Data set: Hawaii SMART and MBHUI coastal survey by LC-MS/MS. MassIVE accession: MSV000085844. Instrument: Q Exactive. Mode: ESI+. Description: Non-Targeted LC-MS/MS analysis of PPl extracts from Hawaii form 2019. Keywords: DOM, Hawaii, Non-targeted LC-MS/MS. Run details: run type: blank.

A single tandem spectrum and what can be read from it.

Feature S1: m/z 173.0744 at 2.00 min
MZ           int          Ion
90.904       2
97.066       2
117.012      25           C3H5N2OS+ loss of C4H8
122.019      4
131.930      2
132.004      2
145.043      73           C5H9N2OS+ loss of C2H4
149.941      6
150.014      5
173.074      100          C7H13N2OS+ precursor
Assignment: Ion C7H13N2OS+, likely [M+H]+ of C7H12N2OS; structure open. A better scan would help confirm this.
Ranked candidates for C7H12N2OS [M+H]+: 0.12 3-ethyl-2-ethylimino-1,3-thiazolidin-4-one, CCN=C1SCC(=O)N1CC; 0.08 1,3-diethyl-2-sulfanylideneimidazolidin-4-one, CCN1CC(=O)N(CC)C1=S; 0.80 other
